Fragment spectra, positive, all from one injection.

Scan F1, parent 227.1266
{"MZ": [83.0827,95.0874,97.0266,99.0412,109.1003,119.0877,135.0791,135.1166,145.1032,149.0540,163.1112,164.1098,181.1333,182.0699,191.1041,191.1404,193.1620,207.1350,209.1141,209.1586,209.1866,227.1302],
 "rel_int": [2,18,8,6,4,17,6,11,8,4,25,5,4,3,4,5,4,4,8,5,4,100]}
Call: Precursor loses C2H7N to 182.0699, CH2O2 + H2O to 163.1112. By mass alone: 135.1166 C10H15+. Elutes at 3.7 min.

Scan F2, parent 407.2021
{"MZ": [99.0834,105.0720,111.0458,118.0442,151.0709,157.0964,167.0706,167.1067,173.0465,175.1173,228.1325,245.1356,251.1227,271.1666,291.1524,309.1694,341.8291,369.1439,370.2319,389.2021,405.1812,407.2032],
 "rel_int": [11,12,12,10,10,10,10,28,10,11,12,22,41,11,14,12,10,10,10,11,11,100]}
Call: Best ion formula, uncertain: C22H31O7+. This scan alone may not settle the call. Much of the strong signal is not assigned to this ion. Elutes at 3.7 min.

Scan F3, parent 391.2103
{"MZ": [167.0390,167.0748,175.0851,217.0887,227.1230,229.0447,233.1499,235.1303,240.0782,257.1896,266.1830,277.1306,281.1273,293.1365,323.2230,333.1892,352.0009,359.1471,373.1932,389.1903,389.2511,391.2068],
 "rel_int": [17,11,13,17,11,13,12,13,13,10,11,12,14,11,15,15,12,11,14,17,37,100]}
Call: Best ion formula, uncertain: C20H32NaO6+. This scan alone may not settle the call. Much of the strong signal is not assigned to this ion. Elutes at 3.7 min.

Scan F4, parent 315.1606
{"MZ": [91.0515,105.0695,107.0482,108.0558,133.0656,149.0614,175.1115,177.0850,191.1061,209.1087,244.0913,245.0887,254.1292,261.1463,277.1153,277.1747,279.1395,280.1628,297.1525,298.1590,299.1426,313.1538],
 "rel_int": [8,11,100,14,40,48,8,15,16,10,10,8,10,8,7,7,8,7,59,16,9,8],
 "ann": ["","C8H9+","C7H7O+","","C9H9O+","","C12H15O+","","C12H15O2+","","","","","C16H21O3+ (loss of C3H2O)","","","C19H19O2+ (loss of 2 H2O)","","","","",""]}
Call: Ion C19H23O4+, likely [M+H]+ of C19H22O4; structure open. Confidence 0.80. Elutes at 3.7 min.

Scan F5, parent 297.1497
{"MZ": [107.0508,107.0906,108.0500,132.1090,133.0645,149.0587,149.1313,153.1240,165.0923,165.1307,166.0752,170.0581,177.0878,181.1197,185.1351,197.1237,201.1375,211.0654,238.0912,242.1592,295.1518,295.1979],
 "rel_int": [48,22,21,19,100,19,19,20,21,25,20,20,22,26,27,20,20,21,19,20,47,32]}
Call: Best ion formula, uncertain: C19H21O3+. This scan alone may not settle the call. Much of the strong signal is not assigned to this ion. Elutes at 3.7 min.

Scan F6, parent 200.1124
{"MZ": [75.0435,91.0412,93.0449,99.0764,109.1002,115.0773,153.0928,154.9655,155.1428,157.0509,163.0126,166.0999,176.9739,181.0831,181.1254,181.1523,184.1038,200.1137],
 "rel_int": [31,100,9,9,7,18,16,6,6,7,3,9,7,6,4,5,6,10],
 "ann": ["C3H7O2+","","","","","","","","","","","","","","","","","C6H18NO6+ (precursor)"]}
Call: Ion formula C6H18NO6+; adduct and structure open. This scan alone may not settle the call. Confidence 0.95. Elutes at 3.7 min.

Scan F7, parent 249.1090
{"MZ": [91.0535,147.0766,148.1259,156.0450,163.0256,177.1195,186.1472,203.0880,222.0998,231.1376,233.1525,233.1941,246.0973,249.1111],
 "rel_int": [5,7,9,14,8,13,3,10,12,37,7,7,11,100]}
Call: Best ion formula, uncertain: C12H18NaO4+. This scan alone may not settle the call. Elutes at 3.7 min.

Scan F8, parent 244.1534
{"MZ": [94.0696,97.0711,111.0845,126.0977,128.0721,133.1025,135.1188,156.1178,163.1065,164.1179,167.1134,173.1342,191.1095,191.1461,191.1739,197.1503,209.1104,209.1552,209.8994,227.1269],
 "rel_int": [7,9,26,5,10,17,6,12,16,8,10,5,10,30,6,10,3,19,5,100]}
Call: Best ion formula, uncertain: C12H22NO4+. Elutes at 3.7 min.

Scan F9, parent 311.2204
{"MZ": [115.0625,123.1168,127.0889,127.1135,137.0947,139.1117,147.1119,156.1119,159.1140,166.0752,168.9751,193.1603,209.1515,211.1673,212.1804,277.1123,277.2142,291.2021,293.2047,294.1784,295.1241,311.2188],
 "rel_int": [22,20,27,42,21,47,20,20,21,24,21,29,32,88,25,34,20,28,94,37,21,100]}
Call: Ion formula C18H31O4+; adduct and structure open. This scan alone may not settle the call. Much of the strong signal is not assigned to this ion. Elutes at 3.7 min.

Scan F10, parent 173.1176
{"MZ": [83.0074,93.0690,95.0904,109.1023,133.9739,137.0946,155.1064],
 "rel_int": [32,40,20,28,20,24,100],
 "ann": ["","C7H9+ (loss of C2H8O3)","","C8H13+ (loss of CH2O2 + H2O)","","C9H13O+ (loss of 2 H2O)","C9H15O2+ (loss of H2O)"]}
Call: Ion C9H17O3+, likely [M+H]+ of C9H16O3; structure open. Confidence 0.86. Elutes at 3.8 min.
Candidates for C9H16O3 [M+H]+, with the chance of each: FA 9:1+1O, O=CCCCCCCCC(=O)O, p=28% | 8-oxo-nonanoic acid, CC(=O)CCCCCCC(=O)O, p=4% | 6-[(1R)-1-hydroxybutyl]oxan-2-one, CCCC(O)C1CCCC(=O)O1, p=3% | other, p=65%

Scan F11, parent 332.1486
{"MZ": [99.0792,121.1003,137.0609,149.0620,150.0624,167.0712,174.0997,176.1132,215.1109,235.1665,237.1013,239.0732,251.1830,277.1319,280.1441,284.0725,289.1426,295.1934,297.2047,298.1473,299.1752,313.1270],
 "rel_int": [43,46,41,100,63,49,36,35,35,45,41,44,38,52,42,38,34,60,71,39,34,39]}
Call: Ion formula C18H22NO5+; adduct and structure open. This scan alone may not settle the call. Much of the strong signal is not assigned to this ion. Elutes at 3.8 min.

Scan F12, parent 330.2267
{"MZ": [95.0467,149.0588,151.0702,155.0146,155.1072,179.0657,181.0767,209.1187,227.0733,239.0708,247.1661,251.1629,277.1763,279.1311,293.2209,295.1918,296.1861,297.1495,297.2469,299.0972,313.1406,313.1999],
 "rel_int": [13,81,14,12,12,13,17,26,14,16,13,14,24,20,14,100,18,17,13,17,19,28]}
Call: Best ion formula, uncertain: C17H32NO5+. Much of the strong signal is not assigned to this ion. Elutes at 3.8 min.

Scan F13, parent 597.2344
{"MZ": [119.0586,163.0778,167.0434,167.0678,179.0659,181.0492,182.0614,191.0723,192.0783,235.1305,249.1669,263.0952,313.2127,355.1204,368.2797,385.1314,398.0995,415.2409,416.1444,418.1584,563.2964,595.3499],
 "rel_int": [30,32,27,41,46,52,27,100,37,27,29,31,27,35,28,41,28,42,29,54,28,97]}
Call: Best ion formula, uncertain: C32H37O11+. This scan alone may not settle the call. Much of the strong signal is not assigned to this ion. Elutes at 3.8 min.

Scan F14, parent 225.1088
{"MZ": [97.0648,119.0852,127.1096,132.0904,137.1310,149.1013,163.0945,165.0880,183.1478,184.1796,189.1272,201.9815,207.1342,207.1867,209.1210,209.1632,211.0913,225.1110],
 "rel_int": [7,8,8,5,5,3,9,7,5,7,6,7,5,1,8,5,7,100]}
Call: Best ion formula, uncertain: C10H18NaO4+. This scan alone may not settle the call. Elutes at 3.9 min.

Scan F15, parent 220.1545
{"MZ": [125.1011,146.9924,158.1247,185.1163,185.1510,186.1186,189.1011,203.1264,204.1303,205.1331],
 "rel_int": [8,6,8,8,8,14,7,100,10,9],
 "ann": ["","","","C10H17O3+ (loss of H2O + NH3)","","","","C10H19O4+ (loss of NH3)","",""]}
Call: Ion C10H22NO4+, likely [M+NH4]+ of C10H18O4; structure open. This scan alone may not settle the call. Confidence 0.91. Elutes at 3.9 min.
Candidates for C10H18O4 [M+NH4]+, with the chance of each: Sebacic acid, O=C(O)CCCCCCCCC(=O)O, p=14% | (3,5,6-trimethyl-1,4-dioxan-2-yl)methyl acetate, CC(=O)OCC1OC(C)C(C)OC1C, p=6% | other, p=80%

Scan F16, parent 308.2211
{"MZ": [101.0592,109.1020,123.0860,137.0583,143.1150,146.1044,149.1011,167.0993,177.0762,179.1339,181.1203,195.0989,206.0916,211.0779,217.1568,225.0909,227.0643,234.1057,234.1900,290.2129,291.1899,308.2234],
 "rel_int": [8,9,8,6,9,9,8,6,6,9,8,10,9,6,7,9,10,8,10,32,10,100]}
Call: Best ion formula, uncertain: C18H30NO3+. Elutes at 3.9 min.

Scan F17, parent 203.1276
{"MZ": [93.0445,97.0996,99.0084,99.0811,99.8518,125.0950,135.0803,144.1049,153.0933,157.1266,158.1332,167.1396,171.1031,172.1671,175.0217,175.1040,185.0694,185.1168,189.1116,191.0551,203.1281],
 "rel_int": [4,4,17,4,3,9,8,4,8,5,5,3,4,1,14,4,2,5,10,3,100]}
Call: Ion C10H19O4+, likely [M+H]+ of C10H18O4; structure open. Elutes at 3.9 min.

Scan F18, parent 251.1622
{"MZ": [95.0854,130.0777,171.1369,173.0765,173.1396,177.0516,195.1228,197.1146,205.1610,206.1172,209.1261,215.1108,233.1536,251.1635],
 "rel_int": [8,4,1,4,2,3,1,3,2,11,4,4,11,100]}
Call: Best ion formula, uncertain: C13H24NaO3+. This scan alone may not settle the call. Elutes at 3.9 min.

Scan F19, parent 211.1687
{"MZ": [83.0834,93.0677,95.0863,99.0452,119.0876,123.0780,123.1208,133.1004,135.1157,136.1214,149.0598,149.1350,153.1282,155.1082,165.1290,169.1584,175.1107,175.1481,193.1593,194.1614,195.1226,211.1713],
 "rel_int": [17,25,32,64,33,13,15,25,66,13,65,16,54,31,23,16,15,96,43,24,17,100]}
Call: Precursor loses H2O to 193.1593, 2 H2O to 175.1481, C2H2O to 169.1584. By mass alone: 153.1282 C10H17O+, 99.0452 C5H7O2+, 95.0863 C7H11+. Elutes at 3.9 min.

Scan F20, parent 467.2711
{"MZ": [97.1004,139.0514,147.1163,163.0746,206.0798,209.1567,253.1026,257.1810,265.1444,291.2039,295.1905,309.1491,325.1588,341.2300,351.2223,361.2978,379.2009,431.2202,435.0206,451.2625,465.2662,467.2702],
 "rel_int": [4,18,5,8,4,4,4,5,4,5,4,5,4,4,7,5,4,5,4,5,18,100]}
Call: By mass alone: 147.1163 C11H15+, 97.1004 C7H13+. Elutes at 3.9 min.

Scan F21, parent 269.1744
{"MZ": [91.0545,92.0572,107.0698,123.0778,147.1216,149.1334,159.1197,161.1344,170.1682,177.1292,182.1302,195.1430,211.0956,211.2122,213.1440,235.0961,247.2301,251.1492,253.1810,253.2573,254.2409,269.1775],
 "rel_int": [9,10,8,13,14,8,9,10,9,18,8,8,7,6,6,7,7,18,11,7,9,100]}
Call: By mass alone: 149.1334 C11H17+, 107.0698 C4H11O3+, 91.0545 C7H7+. Often a marker: 91.0545 (benzyl or tropylium); isomers are possible. Elutes at 4.0 min.

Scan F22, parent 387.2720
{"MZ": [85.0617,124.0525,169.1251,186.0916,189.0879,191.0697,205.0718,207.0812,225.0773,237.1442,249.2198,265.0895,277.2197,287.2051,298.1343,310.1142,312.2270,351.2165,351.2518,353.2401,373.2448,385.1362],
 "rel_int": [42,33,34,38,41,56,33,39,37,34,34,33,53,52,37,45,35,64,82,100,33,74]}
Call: Best ion formula, uncertain: C21H39O6+. This ion alone may not settle the call. Much of the strong signal is not assigned to this ion. Elutes at 4.0 min.

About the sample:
Organism or sample type: Homo sapiens
MS platform: maXis
Preparation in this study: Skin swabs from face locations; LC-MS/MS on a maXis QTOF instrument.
Material: facial skin swab
Treatment: Colgate facial cleanser
Time: day 1, 24 hours after first use
Study: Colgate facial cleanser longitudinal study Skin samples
